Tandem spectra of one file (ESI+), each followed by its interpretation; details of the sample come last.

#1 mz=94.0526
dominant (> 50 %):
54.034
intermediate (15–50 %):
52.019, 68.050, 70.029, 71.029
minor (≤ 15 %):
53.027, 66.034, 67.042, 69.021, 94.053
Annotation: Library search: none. Formula: undetermined. Low-mass fragments fit 66.034 C4H4N+, 54.034 C3H4N+, 52.019 C3H2N+. It comes off at 171 s.

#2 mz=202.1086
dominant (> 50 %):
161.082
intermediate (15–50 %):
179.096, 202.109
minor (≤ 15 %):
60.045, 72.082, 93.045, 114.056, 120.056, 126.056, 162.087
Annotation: The ion is C10H12N5+. This scan alone may not settle the call. (p = 0.92). It comes off at 178 s.
Peak formulas, by exact mass: m/z 120.056 C6H6N3+ loss of C4H6N2 | m/z 161.082 C8H9N4+ loss of C2H3N | m/z 202.109 precursor

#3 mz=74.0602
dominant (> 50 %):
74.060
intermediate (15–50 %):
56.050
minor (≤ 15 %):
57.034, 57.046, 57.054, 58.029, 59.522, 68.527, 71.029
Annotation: C3H8NO+; most likely C3H7NO as [M+H]+. No structure assigned. (p = 0.96). It comes off at 182 s.
Ranked candidates for C3H7NO [M+H]+: Aminoacetone, CC(=O)CN, p=0.42 | Acetone oxime, CC(C)=NO, p=0.06 | N-Methylacetamide, CNC(C)=O, p=0.03 | 3-Aminopropanal, NCCC=O, p=0.03 | something else, p=0.46
Peak formulas, by exact mass: m/z 56.050 C3H6N+ loss of H2O | m/z 57.034 C3H5O+ loss of NH3 | m/z 58.029 C2H4NO+ loss of CH4 | m/z 74.060 precursor

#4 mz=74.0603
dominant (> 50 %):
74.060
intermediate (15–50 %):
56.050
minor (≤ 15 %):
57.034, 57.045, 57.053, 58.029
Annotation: C3H8NO+; most likely C3H7NO as [M+H]+. No structure assigned. (p = 0.96). It comes off at 172 s.
Ranked candidates for C3H7NO [M+H]+: Aminoacetone, CC(=O)CN, p=0.42 | Acetone oxime, CC(C)=NO, p=0.06 | N-Methylacetamide, CNC(C)=O, p=0.03 | 3-Aminopropanal, NCCC=O, p=0.03 | something else, p=0.46
Peak formulas, by exact mass: m/z 56.050 C3H6N+ loss of H2O | m/z 57.034 C3H5O+ loss of NH3 | m/z 58.029 C2H4NO+ loss of CH4 | m/z 74.060 precursor

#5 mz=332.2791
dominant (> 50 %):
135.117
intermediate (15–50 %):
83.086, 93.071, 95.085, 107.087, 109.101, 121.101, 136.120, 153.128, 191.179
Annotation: C18H38NO4+; most likely C18H34O4 as [M+NH4]+. No structure assigned. (p = 0.86). It comes off at 194 s.
Ranked candidates for C18H34O4 [M+NH4]+: CC(C)CC(C)(C#CC(C)(CC(C)C)OCCO)OCCO, p=0.29 | something else, p=0.71
Peak formulas, by exact mass: m/z 83.086 C6H11+ | m/z 93.071 C7H9+ | m/z 95.085 C7H11+ | m/z 107.087 C8H11+ | m/z 109.101 C8H13+ | m/z 121.101 C9H13+ | m/z 135.117 C10H15+ | m/z 153.128 C10H17O+

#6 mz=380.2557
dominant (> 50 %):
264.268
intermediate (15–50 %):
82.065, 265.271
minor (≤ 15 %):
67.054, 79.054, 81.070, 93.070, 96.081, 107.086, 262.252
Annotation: Probably SPBP 18:1;O2, C18H38NO5P, as [M+H]+. It comes off at 188 s.

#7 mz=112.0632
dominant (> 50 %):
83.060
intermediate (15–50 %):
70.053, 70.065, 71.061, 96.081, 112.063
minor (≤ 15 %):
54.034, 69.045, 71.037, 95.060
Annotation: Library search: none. Formula: undetermined. Mass differences fit C2H2O to 70.053. Low-mass fragments fit 95.060 C5H7N2+, 83.060 C4H7N2+, 71.061 C3H7N2+, 70.065 C4H8N+, 69.045 C3H5N2+, 54.034 C3H4N+. Commonly read as 70.065 (proline immonium), though other structures fit. It comes off at 172 s.

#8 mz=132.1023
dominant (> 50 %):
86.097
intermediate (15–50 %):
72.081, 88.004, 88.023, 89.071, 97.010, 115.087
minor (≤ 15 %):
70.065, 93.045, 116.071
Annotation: C6H14NO2+; most likely C6H13NO2 as [M+H]+. No structure assigned. (p = 0.72). It comes off at 174 s.
Peak formulas, by exact mass: m/z 70.065 C4H8N+ loss of C2H6O2 | m/z 72.081 C4H10N+ loss of C2H4O2 | m/z 86.097 C5H12N+ loss of CH2O2 | m/z 116.071 C5H10NO2+ loss of CH4

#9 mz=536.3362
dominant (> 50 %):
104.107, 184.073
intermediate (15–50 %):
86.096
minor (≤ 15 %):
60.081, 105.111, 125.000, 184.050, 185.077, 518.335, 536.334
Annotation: A weak lead: LPC 18:2;O, C26H50NO8P, [M+H]+. (p = 0.95). It comes off at 182 s.
Peak formulas, by exact mass: m/z 60.081 C3H10N+ | m/z 86.096 C5H12N+ | m/z 104.107 C5H14NO+ | m/z 125.000 C2H6O4P+ | m/z 184.073 C5H15NO4P+ | m/z 536.334 precursor

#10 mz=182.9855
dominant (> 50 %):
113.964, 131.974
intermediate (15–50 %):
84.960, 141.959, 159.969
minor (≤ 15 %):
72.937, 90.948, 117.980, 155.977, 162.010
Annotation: Reads as inorganic or metal-containing ion. (p = 0.80). It comes off at 181 s.

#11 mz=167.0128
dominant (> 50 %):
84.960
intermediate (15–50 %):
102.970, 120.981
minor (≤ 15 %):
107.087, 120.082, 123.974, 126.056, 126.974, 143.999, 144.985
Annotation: Reads as inorganic or metal-containing ion. (p = 0.80). It comes off at 186 s.

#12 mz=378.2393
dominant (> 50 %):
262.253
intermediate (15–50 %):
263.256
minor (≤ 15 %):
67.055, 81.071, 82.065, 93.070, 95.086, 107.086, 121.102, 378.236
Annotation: The ion is C18H37NO5P+. It comes off at 175 s.

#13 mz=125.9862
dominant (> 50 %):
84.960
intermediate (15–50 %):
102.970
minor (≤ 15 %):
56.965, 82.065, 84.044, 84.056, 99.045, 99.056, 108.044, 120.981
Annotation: Likely calcium adduct ion: CaC3H4NO2+. (p = 0.65). It comes off at 181 s.

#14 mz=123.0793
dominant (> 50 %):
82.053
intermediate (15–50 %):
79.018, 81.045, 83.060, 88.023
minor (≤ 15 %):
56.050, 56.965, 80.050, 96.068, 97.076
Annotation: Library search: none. Formula: undetermined. Low-mass fragments fit 83.060 C4H7N2+, 81.045 C4H5N2+, 80.050 C5H6N+, 79.018 C5H3O+, 56.050 C3H6N+. It comes off at 170 s.

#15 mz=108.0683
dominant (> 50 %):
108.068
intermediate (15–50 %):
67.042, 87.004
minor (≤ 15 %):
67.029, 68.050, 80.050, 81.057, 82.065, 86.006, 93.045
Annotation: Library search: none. Formula: undetermined. Mass differences fit HCN to 81.057. Low-mass fragments fit 93.045 C5H5N2+, 80.050 C5H6N+, 68.050 C4H6N+, 67.029 C3H3N2+. It comes off at 177 s.

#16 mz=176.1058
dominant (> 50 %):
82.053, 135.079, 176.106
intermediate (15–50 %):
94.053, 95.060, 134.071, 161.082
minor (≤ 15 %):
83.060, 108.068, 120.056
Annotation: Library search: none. Formula: undetermined. It comes off at 171 s.

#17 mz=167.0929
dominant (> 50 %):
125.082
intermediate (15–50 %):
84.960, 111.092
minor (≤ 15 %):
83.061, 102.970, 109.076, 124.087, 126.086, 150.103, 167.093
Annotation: C7H11N4O+; most likely C7H10N4O as [M+H]+. No structure assigned. (p = 0.71). It comes off at 177 s.
Ranked candidates for C7H10N4O [M+H]+: CC(=O)Nc1nnc(C)c(C)n1 (in silico), p=0.07 | CC(=O)Nc1nc(C)nc(C)n1 (in silico), p=0.04 | something else, p=0.89
Peak formulas, by exact mass: m/z 83.061 C4H7N2+ loss of C3H4N2O | m/z 109.076 C6H9N2+ loss of CH2N2O | m/z 111.092 C6H11N2+ loss of CN2O | m/z 124.087 C6H10N3+ loss of HNCO | m/z 125.082 C5H9N4+ loss of C2H2O | m/z 167.093 precursor

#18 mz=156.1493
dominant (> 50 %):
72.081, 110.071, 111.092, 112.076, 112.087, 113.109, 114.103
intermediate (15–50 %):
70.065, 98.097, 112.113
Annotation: Tentative composition C8H18N3+. (p = 0.76). It comes off at 176 s.
Peak formulas, by exact mass: m/z 70.065 C4H8N+ loss of C4H10N2 | m/z 72.081 C4H10N+ loss of C4H8N2 | m/z 98.097 C6H12N+ loss of C2H6N2 | m/z 111.092 C6H11N2+ loss of C2H7N | m/z 112.087 C5H10N3+ loss of C3H8 | m/z 114.103 C5H12N3+ loss of C3H6

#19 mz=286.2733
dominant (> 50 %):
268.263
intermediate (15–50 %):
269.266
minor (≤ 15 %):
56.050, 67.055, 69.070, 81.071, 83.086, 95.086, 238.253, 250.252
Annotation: C17H36NO2+; most likely C17H35NO2 as [M+H]+. No structure assigned. (p = 0.96). It comes off at 184 s.
Peak formulas, by exact mass: m/z 56.050 C3H6N+ | m/z 67.055 C5H7+ | m/z 69.070 C5H9+ | m/z 81.071 C6H9+ | m/z 83.086 C6H11+ | m/z 95.086 C7H11+ | m/z 238.253 C16H32N+ loss of CH4O2 | m/z 250.252 C17H32N+ loss of 2 H2O | m/z 268.263 C17H34NO+ loss of H2O

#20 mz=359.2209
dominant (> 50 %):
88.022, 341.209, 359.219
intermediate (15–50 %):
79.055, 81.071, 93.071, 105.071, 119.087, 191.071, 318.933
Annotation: Tentative composition C22H31O4+. This scan alone may not settle the call. (p = 0.75). It comes off at 183 s.
Ranked candidates for C22H30O4 [M+H]+: CCC(=O)C(=O)C1CC2C(=CC1=O)CCC1C2CCC2(C)C(O)CCC12, p=0.11 | something else, p=0.89
Peak formulas, by exact mass: m/z 79.055 C6H7+ | m/z 81.071 C6H9+ | m/z 93.071 C7H9+ | m/z 105.071 C8H9+ | m/z 191.071 C11H11O3+ | m/z 341.209 C22H29O3+ loss of H2O | m/z 359.219 precursor

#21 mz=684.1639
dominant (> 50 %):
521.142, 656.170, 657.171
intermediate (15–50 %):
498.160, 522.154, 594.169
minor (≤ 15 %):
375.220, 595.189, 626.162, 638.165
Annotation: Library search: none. Formula: undetermined. Mass differences fit CO to 656.170. It comes off at 182 s.

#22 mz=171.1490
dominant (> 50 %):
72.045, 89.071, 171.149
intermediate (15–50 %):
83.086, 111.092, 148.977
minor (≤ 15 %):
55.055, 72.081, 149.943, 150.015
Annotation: Tentatively 3-Cyclohexyl-1,1-dimethylurea, CN(C)C(=O)NC1CCCCC1 (C9H18N2O, [M+H]+). (p = 0.60). It comes off at 173 s.
Ranked candidates for C9H18N2O [M+H]+: 3-Cyclohexyl-1,1-dimethylurea, CN(C)C(=O)NC1CCCCC1, p=0.60 | something else, p=0.40
Peak formulas, by exact mass: m/z 55.055 C4H7+ | m/z 72.045 C3H6NO+ loss of C6H13N | m/z 72.081 C4H10N+ loss of C5H9NO | m/z 83.086 C6H11+ loss of C3H8N2O | m/z 89.071 C3H9N2O+ loss of C6H10 | m/z 111.092 C6H11N2+ loss of C3H8O | m/z 171.149 precursor

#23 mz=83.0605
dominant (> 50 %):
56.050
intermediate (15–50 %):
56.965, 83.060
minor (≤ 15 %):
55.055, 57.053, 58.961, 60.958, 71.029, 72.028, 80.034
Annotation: Tentatively Fomepizole, Cc1cn[nH]c1 (C4H6N2, [M+H]+). (p = 0.51). It comes off at 189 s.
Ranked candidates for C4H6N2 [M+H]+: Fomepizole, Cc1cn[nH]c1, p=0.51 | 4-methylimidazole, Cc1cnc[nH]1, p=0.07 | something else, p=0.42
Peak formulas, by exact mass: m/z 56.050 C3H6N+ loss of HCN | m/z 83.060 precursor

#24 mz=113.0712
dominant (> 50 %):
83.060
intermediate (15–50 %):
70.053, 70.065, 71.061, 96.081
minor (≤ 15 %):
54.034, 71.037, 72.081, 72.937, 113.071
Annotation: C5H9N2O+; most likely C5H8N2O as [M+H]+. No structure assigned. (p = 0.76). It comes off at 169 s.
Peak formulas, by exact mass: m/z 54.034 C3H4N+ loss of C2H5NO | m/z 70.065 C4H8N+ loss of HNCO | m/z 71.061 C3H7N2+ loss of C2H2O | m/z 83.060 C4H7N2+ loss of CH2O | m/z 113.071 precursor

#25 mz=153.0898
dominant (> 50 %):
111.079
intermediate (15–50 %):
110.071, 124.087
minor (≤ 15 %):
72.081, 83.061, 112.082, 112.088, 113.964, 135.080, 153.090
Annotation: Tentative composition C9H13O2+. This scan alone may not settle the call. It comes off at 170 s.

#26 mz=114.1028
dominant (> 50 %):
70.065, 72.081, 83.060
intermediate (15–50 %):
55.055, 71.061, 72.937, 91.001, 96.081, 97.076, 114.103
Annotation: C5H12N3+; most likely C5H11N3 as [M+H]+. No structure assigned. (p = 0.89). It comes off at 178 s.
Peak formulas, by exact mass: m/z 55.055 C4H7+ loss of CH5N3 | m/z 70.065 C4H8N+ loss of CH4N2 | m/z 71.061 C3H7N2+ loss of C2H5N | m/z 72.081 C4H10N+ loss of CH2N2 | m/z 83.060 C4H7N2+ loss of CH5N | m/z 97.076 C5H9N2+ loss of NH3 | m/z 114.103 precursor

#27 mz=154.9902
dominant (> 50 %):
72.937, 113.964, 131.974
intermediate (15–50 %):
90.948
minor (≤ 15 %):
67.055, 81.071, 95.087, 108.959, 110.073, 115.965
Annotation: Reads as inorganic or metal-containing ion. (p = 0.80). It comes off at 181 s.

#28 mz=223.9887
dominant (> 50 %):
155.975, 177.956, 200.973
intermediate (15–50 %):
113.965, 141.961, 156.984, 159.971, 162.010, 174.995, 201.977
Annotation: Reads as inorganic or metal-containing ion. (p = 0.80). It comes off at 185 s.

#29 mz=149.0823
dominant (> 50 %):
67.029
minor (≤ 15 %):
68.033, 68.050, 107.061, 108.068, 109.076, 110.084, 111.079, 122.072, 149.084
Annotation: C7H9N4+; most likely C7H8N4 as [M+H]+. No structure assigned. (p = 0.79). It comes off at 171 s.
Ranked candidates for C7H8N4 [M+H]+: (2,6-dimethylpyrimidin-4-yl)cyanamide, Cc1cc(NC#N)nc(C)n1, p=0.40 | (4,6-Dimethylpyrimidin-2-yl)cyanamide, Cc1cc(C)nc(NC#N)n1, p=0.14 | 5,7-dimethyl-[1,2,4]triazolo[1,5-a]pyrimidine, Cc1cc(C)n2ncnc2n1, p=0.10 | something else, p=0.36
Peak formulas, by exact mass: m/z 67.029 C3H3N2+ loss of C4H6N2 | m/z 109.076 C6H9N2+ loss of CN2

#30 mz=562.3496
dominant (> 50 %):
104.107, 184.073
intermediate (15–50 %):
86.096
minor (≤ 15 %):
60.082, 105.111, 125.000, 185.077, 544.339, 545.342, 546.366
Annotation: Probably PC 20:2, C28H52NO8P, as [M+H]+. (p = 0.83). It comes off at 182 s.
Peak formulas, by exact mass: m/z 86.096 C5H12N+ | m/z 104.107 C5H14NO+ | m/z 125.000 C2H6O4P+ | m/z 184.073 C5H15NO4P+ | m/z 544.339 C28H51NO7P+ loss of H2O

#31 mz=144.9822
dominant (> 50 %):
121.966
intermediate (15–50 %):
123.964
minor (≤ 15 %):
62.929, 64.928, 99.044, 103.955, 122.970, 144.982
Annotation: Reads as inorganic or metal-containing ion. (p = 0.80). It comes off at 188 s.

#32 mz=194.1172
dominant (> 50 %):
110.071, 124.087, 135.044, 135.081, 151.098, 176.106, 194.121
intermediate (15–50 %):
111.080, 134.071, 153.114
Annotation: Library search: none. Formula: undetermined. Mass differences fit H2O to 176.106, C3H9N to 135.044. Low-mass fragments fit 135.081 C9H11O+. It comes off at 174 s.

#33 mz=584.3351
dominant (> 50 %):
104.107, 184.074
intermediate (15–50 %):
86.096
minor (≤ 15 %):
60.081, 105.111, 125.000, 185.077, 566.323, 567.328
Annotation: A weak lead: LPC 22:6;O, C30H50NO8P, [M+H]+. (p = 0.59). It comes off at 173 s.
Peak formulas, by exact mass: m/z 60.081 C3H10N+ | m/z 86.096 C5H12N+ | m/z 104.107 C5H14NO+ | m/z 125.000 C2H6O4P+ | m/z 184.074 C5H15NO4P+ | m/z 566.323 C30H49NO7P+ loss of H2O

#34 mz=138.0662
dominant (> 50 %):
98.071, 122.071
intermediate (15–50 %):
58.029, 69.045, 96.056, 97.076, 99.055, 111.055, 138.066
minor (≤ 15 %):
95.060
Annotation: Tentative composition C6H8N3O+. (p = 0.74). It comes off at 177 s.
Peak formulas, by exact mass: m/z 58.029 C2H4NO+ loss of C4H4N2 | m/z 69.045 C3H5N2+ loss of C3H3NO | m/z 95.060 C5H7N2+ loss of HNCO | m/z 96.056 C4H6N3+ loss of C2H2O | m/z 99.055 C4H7N2O+ loss of C2HN | m/z 111.055 C5H7N2O+ loss of HCN | m/z 138.066 precursor

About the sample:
Organism: Mus musculus
Acquired on: Q-Exactive
Preparation in this study: Portal vein blood, C18 reversed-phase LC-MS in positive mode on a Q-Exactive.
Medium: high-fat diet
Genotype: LDLR knockout
Treatment: air (control)
Time: 6 weeks
Method: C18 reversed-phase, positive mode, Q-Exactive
Material: portal vein blood
Latitude and longitude as deposited: 32.84 N, 117.26 W
Title: Mouse Blood Metabolites
Keywords: Mouse, Blood
